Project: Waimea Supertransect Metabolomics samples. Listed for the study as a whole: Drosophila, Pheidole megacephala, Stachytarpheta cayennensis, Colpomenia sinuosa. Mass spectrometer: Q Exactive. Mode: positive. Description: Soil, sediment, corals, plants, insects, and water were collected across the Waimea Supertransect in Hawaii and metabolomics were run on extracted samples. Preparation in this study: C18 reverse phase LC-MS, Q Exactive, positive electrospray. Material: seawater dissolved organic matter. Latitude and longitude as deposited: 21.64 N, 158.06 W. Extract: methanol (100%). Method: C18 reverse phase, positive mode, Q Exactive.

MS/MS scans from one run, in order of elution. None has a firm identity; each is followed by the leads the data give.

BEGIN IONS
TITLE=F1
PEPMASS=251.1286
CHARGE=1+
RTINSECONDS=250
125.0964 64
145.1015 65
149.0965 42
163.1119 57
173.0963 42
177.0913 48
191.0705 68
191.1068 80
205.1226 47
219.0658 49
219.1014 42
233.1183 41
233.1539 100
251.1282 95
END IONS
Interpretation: Likely formula C14H18O4 ([M+H]+, ion C14H19O4+).
Peak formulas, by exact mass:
m/z 251.1282 precursor
m/z 233.1183 C14H17O3+ (loss of H2O)
m/z 219.1014 C13H15O3+ (loss of CH4O)
m/z 205.1226 C13H17O2+ (loss of CH2O2)
m/z 191.1068 C12H15O2+ (loss of C2H4O2)
m/z 191.0705 C11H11O3+ (loss of C3H8O)
m/z 177.0913 C11H13O2+ (loss of C3H6O2)
m/z 173.0963 C12H13O+ (loss of C2H6O3)
m/z 163.1119 C11H15O+ (loss of C3H4O3)
m/z 149.0965 C10H13O+ (loss of C4H6O3)
m/z 145.1015 C11H13+ (loss of C3H6O4)
m/z 125.0964 C8H13O+ (loss of C6H6O3)

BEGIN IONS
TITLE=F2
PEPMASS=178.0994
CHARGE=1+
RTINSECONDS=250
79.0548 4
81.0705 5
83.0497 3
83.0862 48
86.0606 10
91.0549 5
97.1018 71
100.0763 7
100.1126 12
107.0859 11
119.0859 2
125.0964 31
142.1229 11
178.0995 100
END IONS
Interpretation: [M+H]+ of C8H16ClNO; best candidate, uncertain: 8-chlorooctanamide, NC(=O)CCCCCCCCl. Likely class: Fatty Acyls.
Peak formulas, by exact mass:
m/z 178.0995 precursor
m/z 142.1229 C8H16NO+ (loss of HCl)
m/z 100.1126 C6H14N+ (loss of C2H3ClO)
m/z 100.0763 C5H10NO+ (loss of C3H7Cl)
m/z 97.1018 C7H13+ (loss of CH4ClNO)
m/z 86.0606 C4H8NO+ (loss of C4H9Cl)
m/z 83.0862 C6H11+ (loss of C2H6ClNO)
m/z 81.0705 C6H9+ (loss of C2H8ClNO)
m/z 79.0548 C6H7+ (loss of C2H10ClNO)
Ranked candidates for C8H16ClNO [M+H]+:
8-chlorooctanamide, NC(=O)CCCCCCCCl, p=0.64
something else, p=0.36

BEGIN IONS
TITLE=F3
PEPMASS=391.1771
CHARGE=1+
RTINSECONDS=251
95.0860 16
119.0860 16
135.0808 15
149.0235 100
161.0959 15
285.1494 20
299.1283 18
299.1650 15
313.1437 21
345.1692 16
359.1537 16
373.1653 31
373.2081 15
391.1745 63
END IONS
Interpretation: Likely formula C21H26O7 ([M+H]+, ion C21H27O7+).
Peak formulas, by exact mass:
m/z 391.1745 precursor
m/z 373.1653 C21H25O6+ (loss of H2O)
m/z 345.1692 C20H25O5+ (loss of CH2O2)
m/z 313.1437 C19H21O4+ (loss of C2H6O3)
m/z 299.1650 C19H23O3+ (loss of C2H4O4)
m/z 299.1283 C18H19O4+ (loss of C3H8O3)
m/z 285.1494 C18H21O3+ (loss of C3H6O4)
m/z 161.0959 C11H13O+
m/z 149.0235 C8H5O3+
m/z 135.0808 C9H11O+
m/z 119.0860 C9H11+
m/z 95.0860 C7H11+

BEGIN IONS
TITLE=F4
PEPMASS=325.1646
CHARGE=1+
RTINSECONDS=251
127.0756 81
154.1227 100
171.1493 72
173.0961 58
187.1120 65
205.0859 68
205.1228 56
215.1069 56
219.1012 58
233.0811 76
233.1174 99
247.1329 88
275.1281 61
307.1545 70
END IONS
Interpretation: Likely formula C17H24O6 ([M+H]+, ion C17H25O6+).
Peak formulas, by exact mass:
m/z 307.1545 C17H23O5+ (loss of H2O)
m/z 275.1281 C16H19O4+ (loss of CH6O2)
m/z 247.1329 C15H19O3+ (loss of C2H6O3)
m/z 233.1174 C14H17O3+ (loss of C3H8O3)
m/z 219.1012 C13H15O3+ (loss of C4H10O3)
m/z 215.1069 C14H15O2+ (loss of C3H10O4)
m/z 205.1228 C13H17O2+ (loss of C4H8O4)
m/z 205.0859 C12H13O3+ (loss of C5H12O3)
m/z 187.1120 C13H15O+ (loss of C4H10O5)
m/z 173.0961 C12H13O+ (loss of C5H12O5)
m/z 127.0756 C7H11O2+ (loss of C10H14O4)

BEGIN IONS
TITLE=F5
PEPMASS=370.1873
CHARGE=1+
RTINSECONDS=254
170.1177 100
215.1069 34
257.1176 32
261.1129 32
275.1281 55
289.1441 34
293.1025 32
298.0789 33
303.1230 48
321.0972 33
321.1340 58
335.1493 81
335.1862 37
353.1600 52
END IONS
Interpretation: Reads as metal adduct ion.

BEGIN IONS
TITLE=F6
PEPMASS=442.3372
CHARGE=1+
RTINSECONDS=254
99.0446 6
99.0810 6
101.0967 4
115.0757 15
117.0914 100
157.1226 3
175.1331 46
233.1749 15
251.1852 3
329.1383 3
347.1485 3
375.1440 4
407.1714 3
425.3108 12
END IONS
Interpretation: [M+NH4]+ of C21H44O8; best candidate, uncertain: PPG (7), CC(O)COC(C)COC(C)COC(C)COC(C)COC(C)COC(C)CO. Likely class: Organooxygen compounds.
Peak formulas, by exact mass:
m/z 425.3108 C21H45O8+ (loss of NH3)
m/z 233.1749 C12H25O4+
m/z 175.1331 C9H19O3+
m/z 117.0914 C6H13O2+
m/z 115.0757 C6H11O2+
m/z 99.0810 C6H11O+
m/z 99.0446 C5H7O2+
Ranked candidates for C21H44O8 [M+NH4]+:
PPG (7), CC(O)COC(C)COC(C)COC(C)COC(C)COC(C)COC(C)CO, p=0.66
CC(O)COCC(C)OCC(C)OCC(C)OCC(C)OCC(C)OCC(C)O, p=0.04
something else, p=0.30

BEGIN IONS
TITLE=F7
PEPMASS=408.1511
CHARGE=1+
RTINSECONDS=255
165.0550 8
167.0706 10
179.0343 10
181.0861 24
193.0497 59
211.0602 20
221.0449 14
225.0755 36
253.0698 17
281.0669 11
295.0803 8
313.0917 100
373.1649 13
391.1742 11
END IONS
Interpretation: Best ion formula, uncertain: C16H26NO11+.
Peak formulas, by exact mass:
m/z 313.0917 C14H17O8+ (loss of C2H9NO3)
m/z 281.0669 C13H13O7+ (loss of C3H13NO4)
m/z 225.0755 C11H13O5+ (loss of C5H13NO6)
m/z 221.0449 C11H9O5+ (loss of C5H17NO6)
m/z 211.0602 C10H11O5+ (loss of C6H15NO6)
m/z 193.0497 C10H9O4+
m/z 181.0861 C10H13O3+
m/z 179.0343 C9H7O4+
m/z 167.0706 C9H11O3+
m/z 165.0550 C9H9O3+

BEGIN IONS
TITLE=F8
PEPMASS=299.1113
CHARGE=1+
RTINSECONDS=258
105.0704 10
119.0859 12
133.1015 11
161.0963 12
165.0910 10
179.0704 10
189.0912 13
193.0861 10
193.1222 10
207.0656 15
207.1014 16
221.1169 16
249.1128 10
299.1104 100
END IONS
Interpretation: [M+Na]+ of C12H20O7; best candidate, uncertain: Triethyl citrate, CCOC(=O)CC(O)(CC(=O)OCC)C(=O)OCC. Another ion of the same compound would help confirm this.
Peak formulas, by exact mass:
m/z 299.1104 precursor
m/z 221.1169 C11H18NaO3+ (loss of CH2O4)
m/z 207.1014 C12H15O3+ (loss of H5NaO4)
m/z 207.0656 C11H11O4+ (loss of CH9NaO3)
m/z 193.0861 C11H13O3+ (loss of CH7NaO4)
m/z 179.0704 C10H11O3+ (loss of C2H9NaO4)
m/z 165.0910 C10H13O2+ (loss of C2H7NaO5)
m/z 161.0963 C11H13O+ (loss of CH7NaO6)
m/z 133.1015 C10H13+ (loss of C2H7NaO7)
m/z 119.0859 C9H11+ (loss of C3H9NaO7)
m/z 105.0704 C8H9+ (loss of C4H11NaO7)

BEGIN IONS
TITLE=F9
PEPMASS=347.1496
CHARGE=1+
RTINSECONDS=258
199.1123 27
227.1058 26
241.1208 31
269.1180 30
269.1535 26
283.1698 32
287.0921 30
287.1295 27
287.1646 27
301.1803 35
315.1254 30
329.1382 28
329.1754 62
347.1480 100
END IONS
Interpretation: Composition C19H23O6+; not identified further. A better scan would help confirm this.
Peak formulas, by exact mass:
m/z 347.1480 precursor
m/z 329.1382 C19H21O5+ (loss of H2O)
m/z 315.1254 C18H19O5+ (loss of CH4O)
m/z 287.1295 C17H19O4+ (loss of C2H4O2)
m/z 287.0921 C16H15O5+ (loss of C3H8O)
m/z 269.1535 C18H21O2+ (loss of CH2O4)
m/z 269.1180 C17H17O3+ (loss of C2H6O3)
m/z 199.1123 C14H15O+ (loss of C5H8O5)

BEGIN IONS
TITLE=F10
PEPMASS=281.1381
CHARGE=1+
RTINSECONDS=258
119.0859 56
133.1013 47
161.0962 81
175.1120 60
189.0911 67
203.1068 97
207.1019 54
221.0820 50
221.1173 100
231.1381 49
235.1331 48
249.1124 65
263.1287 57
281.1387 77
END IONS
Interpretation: Composition C15H21O5+; not identified further. A better scan would help confirm this.
Peak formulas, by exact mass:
m/z 281.1387 precursor
m/z 263.1287 C15H19O4+ (loss of H2O)
m/z 249.1124 C14H17O4+ (loss of CH4O)
m/z 235.1331 C14H19O3+ (loss of CH2O2)
m/z 221.1173 C13H17O3+ (loss of C2H4O2)
m/z 221.0820 C12H13O4+ (loss of C3H8O)
m/z 207.1019 C12H15O3+ (loss of C3H6O2)
m/z 203.1068 C13H15O2+ (loss of C2H6O3)
m/z 189.0911 C12H13O2+ (loss of C3H8O3)
m/z 175.1120 C12H15O+ (loss of C3H6O4)
m/z 161.0962 C11H13O+ (loss of C4H8O4)
m/z 133.1013 C10H13+ (loss of C5H8O5)
m/z 119.0859 C9H11+ (loss of C6H10O5)

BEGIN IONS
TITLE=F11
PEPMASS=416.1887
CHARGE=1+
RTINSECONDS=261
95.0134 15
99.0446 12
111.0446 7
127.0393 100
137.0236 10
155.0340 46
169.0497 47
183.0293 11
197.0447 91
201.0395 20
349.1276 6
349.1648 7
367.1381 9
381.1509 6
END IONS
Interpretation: Low-mass fragments fit 99.0446 C5H7O2+, 95.0134 C5H3O2+. Formula candidates: C17H31NNaO9+ (score 0.22, explains 97%). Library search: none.

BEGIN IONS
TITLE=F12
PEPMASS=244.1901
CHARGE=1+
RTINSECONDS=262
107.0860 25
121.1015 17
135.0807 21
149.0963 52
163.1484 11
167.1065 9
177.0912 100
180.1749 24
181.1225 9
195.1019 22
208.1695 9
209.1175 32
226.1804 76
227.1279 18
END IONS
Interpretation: Best ion formula, uncertain: C13H26NO3+.
Peak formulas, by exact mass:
m/z 226.1804 C13H24NO2+ (loss of H2O)
m/z 208.1695 C13H22NO+ (loss of 2 H2O)
m/z 181.1225 C11H17O2+ (loss of C2H9NO)
m/z 180.1749 C12H22N+ (loss of CH2O2 + H2O)
m/z 167.1065 C10H15O2+ (loss of C3H11NO)
m/z 163.1484 C12H19+ (loss of CH7NO3)
m/z 149.0963 C10H13O+ (loss of C3H13NO2)
m/z 121.1015 C9H13+ (loss of C4H13NO3)
m/z 107.0860 C8H11+ (loss of C5H15NO3)

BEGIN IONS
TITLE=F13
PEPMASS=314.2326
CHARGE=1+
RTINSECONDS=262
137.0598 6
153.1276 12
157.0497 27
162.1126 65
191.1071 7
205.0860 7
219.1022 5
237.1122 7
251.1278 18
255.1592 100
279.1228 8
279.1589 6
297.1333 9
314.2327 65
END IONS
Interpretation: Best ion formula, uncertain: C17H32NO4+.
Peak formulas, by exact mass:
m/z 314.2327 precursor
m/z 255.1592 C14H23O4+ (loss of C3H9N)
m/z 162.1126 C7H16NO3+ (loss of C10H16O)
m/z 157.0497 C7H9O4+ (loss of C10H23N)
m/z 153.1276 C10H17O+ (loss of C7H15NO3)
m/z 137.0598 C8H9O2+ (loss of C9H23NO2)

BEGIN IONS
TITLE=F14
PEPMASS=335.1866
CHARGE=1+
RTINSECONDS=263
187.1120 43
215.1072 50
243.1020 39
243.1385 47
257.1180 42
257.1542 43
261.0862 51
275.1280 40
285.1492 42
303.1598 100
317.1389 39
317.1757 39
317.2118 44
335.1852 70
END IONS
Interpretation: Best ion formula, uncertain: C19H27O5+.
Peak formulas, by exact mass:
m/z 335.1852 precursor
m/z 317.1757 C19H25O4+ (loss of H2O)
m/z 303.1598 C18H23O4+ (loss of CH4O)
m/z 285.1492 C18H21O3+ (loss of CH6O2)
m/z 275.1280 C16H19O4+ (loss of C3H8O)
m/z 257.1542 C17H21O2+ (loss of C2H6O3)
m/z 257.1180 C16H17O3+ (loss of C3H10O2)
m/z 243.1385 C16H19O2+ (loss of C3H8O3)
m/z 215.1072 C14H15O2+ (loss of C5H12O3)
m/z 187.1120 C13H15O+ (loss of C6H12O4)

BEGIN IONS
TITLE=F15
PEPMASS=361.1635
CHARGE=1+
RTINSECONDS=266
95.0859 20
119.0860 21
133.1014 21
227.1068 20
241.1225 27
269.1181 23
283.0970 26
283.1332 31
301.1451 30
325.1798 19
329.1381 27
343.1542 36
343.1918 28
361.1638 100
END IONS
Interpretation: Likely formula C20H24O6 ([M+H]+, ion C20H25O6+).
Peak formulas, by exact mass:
m/z 361.1638 precursor
m/z 343.1542 C20H23O5+ (loss of H2O)
m/z 329.1381 C19H21O5+ (loss of CH4O)
m/z 301.1451 C18H21O4+ (loss of C2H4O2)
m/z 283.1332 C18H19O3+ (loss of C2H6O3)
m/z 283.0970 C17H15O4+ (loss of C3H10O2)
m/z 269.1181 C17H17O3+ (loss of C3H8O3)
m/z 241.1225 C16H17O2+ (loss of C4H8O4)
m/z 227.1068 C15H15O2+ (loss of C5H10O4)
m/z 133.1014 C10H13+
m/z 119.0860 C9H11+
m/z 95.0859 C7H11+

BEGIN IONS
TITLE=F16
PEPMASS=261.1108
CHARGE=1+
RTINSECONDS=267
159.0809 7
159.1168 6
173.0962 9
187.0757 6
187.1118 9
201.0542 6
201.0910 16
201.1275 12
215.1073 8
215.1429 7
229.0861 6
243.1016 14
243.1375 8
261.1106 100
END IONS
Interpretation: Losses from the precursor: H2O to 243.1016, CH2O2 to 215.1073, C2H4O2 to 201.0910, C2H2O3 to 187.1118. Formula candidates: C15H17O4+ (score 0.89, explains 86%). If C15H17O4+: main product ions: 243.1016 C15H15O3+, 229.0861 C14H13O3+, 215.1073 C14H15O2+, 201.0910 C13H13O2+, 201.0542 C12H9O3+, 187.1118 C13H15O+, 187.0757 C12H11O2+, 173.0962 C12H13O+, 159.1168 C12H15+, 159.0809 C11H11O+. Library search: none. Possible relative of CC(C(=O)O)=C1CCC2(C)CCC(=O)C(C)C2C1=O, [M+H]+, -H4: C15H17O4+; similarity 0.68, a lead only.

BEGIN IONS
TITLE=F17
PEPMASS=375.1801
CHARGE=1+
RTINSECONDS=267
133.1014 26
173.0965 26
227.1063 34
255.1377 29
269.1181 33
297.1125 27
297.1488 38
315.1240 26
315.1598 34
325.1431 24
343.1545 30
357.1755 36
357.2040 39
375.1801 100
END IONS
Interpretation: Composition C21H27O6+; not identified further.
Peak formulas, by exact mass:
m/z 375.1801 precursor
m/z 343.1545 C20H23O5+ (loss of CH4O)
m/z 325.1431 C20H21O4+ (loss of CH6O2)
m/z 315.1598 C19H23O4+ (loss of C2H4O2)
m/z 315.1240 C18H19O5+ (loss of C3H8O)
m/z 297.1488 C19H21O3+ (loss of C2H6O3)
m/z 297.1125 C18H17O4+ (loss of C3H10O2)
m/z 269.1181 C17H17O3+ (loss of C4H10O3)
m/z 255.1377 C17H19O2+ (loss of C4H8O4)
m/z 227.1063 C15H15O2+ (loss of C6H12O4)
m/z 173.0965 C12H13O+
m/z 133.1014 C10H13+

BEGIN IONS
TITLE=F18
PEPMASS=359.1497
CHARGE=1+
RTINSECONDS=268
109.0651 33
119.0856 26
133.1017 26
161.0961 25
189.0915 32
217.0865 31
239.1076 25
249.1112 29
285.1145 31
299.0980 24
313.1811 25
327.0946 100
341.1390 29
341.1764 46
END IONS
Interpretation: Composition C20H23O6+; not identified further.
Peak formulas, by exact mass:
m/z 341.1390 C20H21O5+ (loss of H2O)
m/z 285.1145 C17H17O4+ (loss of C3H6O2)
m/z 239.1076 C16H15O2+ (loss of C4H8O4)
m/z 217.0865 C13H13O3+ (loss of C7H10O3)
m/z 189.0915 C12H13O2+ (loss of C8H10O4)
m/z 161.0961 C11H13O+ (loss of C9H10O5)
m/z 133.1017 C10H13+
m/z 119.0856 C9H11+
m/z 109.0651 C7H9O+
Ranked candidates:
Triptonide, CC(C)C12OC1C1OC13C1(C)CCC4=C(COC4=O)C1CC1OC13C2=O as [M+H]+, p=0.39
Triptolidenol, CC(C)(O)C12OC1C1OC13C1(C)CCC4=C(COC4=O)C1CC1OC13C2O as [M+H-H2O]+, p=0.10
Columbin, CC12CC(c3ccoc3)OC(=O)C1CCC1(C)C2C2C=CC1(O)C(=O)O2 as [M+H]+, p=0.04
C=C1CCC2(O)OC(=O)C(C)=C2C2C1C13OC1(CC(C)C3=O)C1OC21C as [M+H]+, p=0.03
something else, p=0.44

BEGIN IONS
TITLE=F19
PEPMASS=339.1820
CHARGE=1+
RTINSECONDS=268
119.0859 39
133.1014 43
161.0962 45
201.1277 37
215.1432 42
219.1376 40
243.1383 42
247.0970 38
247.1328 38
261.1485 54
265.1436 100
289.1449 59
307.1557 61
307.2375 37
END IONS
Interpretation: Reads as calcium adduct ion (CaC15H32O4Na+).

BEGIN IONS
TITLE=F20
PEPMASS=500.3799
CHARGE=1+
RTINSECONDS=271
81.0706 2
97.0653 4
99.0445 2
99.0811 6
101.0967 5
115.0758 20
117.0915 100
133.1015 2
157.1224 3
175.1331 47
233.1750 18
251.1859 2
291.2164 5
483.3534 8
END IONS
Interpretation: [M+NH4]+ of C24H50O9; best candidate, uncertain: PPG (8), CC(O)COC(C)COC(C)COC(C)COC(C)COC(C)COC(C)COC(C)CO. Likely class: Organooxygen compounds.
Peak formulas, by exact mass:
m/z 483.3534 C24H51O9+ (loss of NH3)
m/z 233.1750 C12H25O4+
m/z 175.1331 C9H19O3+
m/z 117.0915 C6H13O2+
m/z 115.0758 C6H11O2+
m/z 101.0967 C6H13O+
m/z 99.0811 C6H11O+
Ranked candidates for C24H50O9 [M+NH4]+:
PPG (8), CC(O)COC(C)COC(C)COC(C)COC(C)COC(C)COC(C)COC(C)CO, p=0.65
OCCCOCCCOCCCOCCCOCCCOCCCOCCCOCCCO, p=0.05
CC(O)COC(C)COC(C)COC(C)COCC(C)OCC(C)OCC(C)OCC(C)O, p=0.04
something else, p=0.26

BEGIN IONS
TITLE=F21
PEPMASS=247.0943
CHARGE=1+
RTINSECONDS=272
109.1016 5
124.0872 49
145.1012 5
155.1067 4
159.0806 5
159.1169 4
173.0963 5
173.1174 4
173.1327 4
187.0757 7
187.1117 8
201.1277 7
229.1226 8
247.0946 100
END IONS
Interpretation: Likely formula C12H16O4 ([M+Na]+, ion C12H16NaO4+).
Peak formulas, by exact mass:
m/z 247.0946 precursor
m/z 187.0757 C12H11O2+ (loss of H5NaO2)
m/z 173.0963 C12H13O+ (loss of H3NaO3)
m/z 159.0806 C11H11O+ (loss of CH5NaO3)
m/z 155.1067 C9H15O2+ (loss of C3HNaO2)
m/z 145.1012 C11H13+ (loss of CH3NaO4)
m/z 109.1016 C8H13+ (loss of C4H3NaO4)

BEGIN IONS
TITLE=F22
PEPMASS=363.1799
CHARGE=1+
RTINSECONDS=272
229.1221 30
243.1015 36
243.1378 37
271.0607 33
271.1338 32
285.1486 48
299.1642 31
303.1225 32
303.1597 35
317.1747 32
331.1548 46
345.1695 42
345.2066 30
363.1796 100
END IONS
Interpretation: Likely formula C20H26O6 ([M+H]+, ion C20H27O6+).
Peak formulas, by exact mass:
m/z 363.1796 precursor
m/z 345.1695 C20H25O5+ (loss of H2O)
m/z 331.1548 C19H23O5+ (loss of CH4O)
m/z 317.1747 C19H25O4+ (loss of CH2O2)
m/z 303.1597 C18H23O4+ (loss of C2H4O2)
m/z 303.1225 C17H19O5+ (loss of C3H8O)
m/z 299.1642 C19H23O3+ (loss of CH2O2 + H2O)
m/z 285.1486 C18H21O3+ (loss of C2H6O3)
m/z 271.1338 C17H19O3+ (loss of C3H8O3)
m/z 243.1378 C16H19O2+ (loss of C4H8O4)
m/z 243.1015 C15H15O3+ (loss of C5H12O3)
m/z 229.1221 C15H17O2+ (loss of C5H10O4)

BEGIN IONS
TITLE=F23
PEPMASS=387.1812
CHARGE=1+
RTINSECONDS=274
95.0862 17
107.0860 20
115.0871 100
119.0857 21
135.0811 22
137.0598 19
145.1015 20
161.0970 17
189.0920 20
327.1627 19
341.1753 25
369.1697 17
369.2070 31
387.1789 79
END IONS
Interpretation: Losses from the precursor: CH2O2 to 341.1753, C2H4O2 to 327.1627. Low-mass fragments fit 145.1015 C11H13+, 135.0811 C9H11O+, 119.0857 C9H11+, 115.0871 C5H11N2O+, 107.0860 C8H11+, 95.0862 C7H11+. No confident formula. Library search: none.

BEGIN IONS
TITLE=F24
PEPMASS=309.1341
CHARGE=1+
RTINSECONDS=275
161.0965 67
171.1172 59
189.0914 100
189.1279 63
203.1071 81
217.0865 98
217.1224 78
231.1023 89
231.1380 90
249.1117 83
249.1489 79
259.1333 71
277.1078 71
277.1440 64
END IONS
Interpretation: Likely formula C16H20O6 ([M+H]+, ion C16H21O6+).
Peak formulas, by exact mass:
m/z 277.1078 C15H17O5+ (loss of CH4O)
m/z 249.1117 C14H17O4+ (loss of C2H4O2)
m/z 231.1380 C15H19O2+ (loss of CH2O4)
m/z 231.1023 C14H15O3+ (loss of C2H6O3)
m/z 217.1224 C14H17O2+ (loss of C2H4O4)
m/z 217.0865 C13H13O3+ (loss of C3H8O3)
m/z 203.1071 C13H15O2+ (loss of C3H6O4)
m/z 189.1279 C13H17O+ (loss of C3H4O5)
m/z 189.0914 C12H13O2+ (loss of C4H8O4)
m/z 171.1172 C13H15+ (loss of C3H6O6)
m/z 161.0965 C11H13O+ (loss of C5H8O5)

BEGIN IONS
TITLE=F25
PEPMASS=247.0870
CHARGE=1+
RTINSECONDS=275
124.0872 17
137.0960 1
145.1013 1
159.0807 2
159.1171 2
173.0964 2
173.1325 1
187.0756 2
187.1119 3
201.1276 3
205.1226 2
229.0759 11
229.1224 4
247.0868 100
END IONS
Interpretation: Low-mass fragments fit 159.1171 C12H15+, 145.1013 C11H13+, 124.0872 C6H10N3+. No confident formula. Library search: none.

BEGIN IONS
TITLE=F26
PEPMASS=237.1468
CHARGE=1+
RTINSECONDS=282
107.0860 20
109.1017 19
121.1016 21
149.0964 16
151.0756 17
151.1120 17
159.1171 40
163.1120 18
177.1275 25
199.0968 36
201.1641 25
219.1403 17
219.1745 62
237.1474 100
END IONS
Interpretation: Low-mass fragments fit 159.1171 C12H15+, 109.1017 C8H13+. No confident formula. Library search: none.

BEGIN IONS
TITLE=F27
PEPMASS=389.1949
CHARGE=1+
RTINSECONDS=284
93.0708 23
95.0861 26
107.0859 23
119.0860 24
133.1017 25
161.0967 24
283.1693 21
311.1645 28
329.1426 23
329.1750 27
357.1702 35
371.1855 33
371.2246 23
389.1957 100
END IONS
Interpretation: Best ion formula, uncertain: C22H29O6+.
Peak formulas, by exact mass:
m/z 389.1957 precursor
m/z 371.1855 C22H27O5+ (loss of H2O)
m/z 357.1702 C21H25O5+ (loss of CH4O)
m/z 329.1750 C20H25O4+ (loss of C2H4O2)
m/z 311.1645 C20H23O3+ (loss of C2H6O3)
m/z 283.1693 C19H23O2+ (loss of C3H6O4)
m/z 161.0967 C11H13O+
m/z 133.1017 C10H13+
m/z 119.0860 C9H11+
m/z 107.0859 C8H11+
m/z 95.0861 C7H11+
m/z 93.0708 C7H9+

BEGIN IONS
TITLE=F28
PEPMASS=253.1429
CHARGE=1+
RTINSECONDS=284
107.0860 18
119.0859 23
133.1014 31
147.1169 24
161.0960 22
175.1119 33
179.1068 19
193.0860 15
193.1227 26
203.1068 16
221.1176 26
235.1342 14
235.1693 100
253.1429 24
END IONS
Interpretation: Composition C14H21O4+; not identified further.
Peak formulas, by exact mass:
m/z 253.1429 precursor
m/z 235.1342 C14H19O3+ (loss of H2O)
m/z 221.1176 C13H17O3+ (loss of CH4O)
m/z 203.1068 C13H15O2+ (loss of CH6O2)
m/z 193.1227 C12H17O2+ (loss of C2H4O2)
m/z 193.0860 C11H13O3+ (loss of C3H8O)
m/z 179.1068 C11H15O2+ (loss of C3H6O2)
m/z 175.1119 C12H15O+ (loss of C2H6O3)
m/z 161.0960 C11H13O+ (loss of C3H8O3)
m/z 147.1169 C11H15+ (loss of C3H6O4)
m/z 133.1014 C10H13+ (loss of C4H8O4)
m/z 119.0859 C9H11+ (loss of C5H10O4)
m/z 107.0860 C8H11+ (loss of C6H10O4)
Ranked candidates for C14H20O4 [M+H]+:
CC1CCC2CC(=O)OC3OC4(C)CCC1C23O4, p=0.14
COC(=O)C1=CC2CC(C)(C)CC23C(O)OCC13, p=0.04
something else, p=0.82

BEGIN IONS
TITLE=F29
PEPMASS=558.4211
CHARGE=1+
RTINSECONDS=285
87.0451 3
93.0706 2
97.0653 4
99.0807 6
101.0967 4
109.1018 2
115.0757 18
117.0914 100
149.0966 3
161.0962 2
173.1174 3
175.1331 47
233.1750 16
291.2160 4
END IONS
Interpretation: [M+NH4]+ of C27H56O10; best candidate, uncertain: PPG (9), CC(O)COC(C)COC(C)COC(C)COC(C)COC(C)COC(C)COC(C)COC(C)CO.
Peak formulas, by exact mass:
m/z 233.1750 C12H25O4+
m/z 175.1331 C9H19O3+
m/z 117.0914 C6H13O2+
m/z 115.0757 C6H11O2+
m/z 101.0967 C6H13O+
m/z 99.0807 C6H11O+
Ranked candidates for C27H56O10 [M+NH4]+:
PPG (9), CC(O)COC(C)COC(C)COC(C)COC(C)COC(C)COC(C)COC(C)COC(C)CO, p=0.55
something else, p=0.45
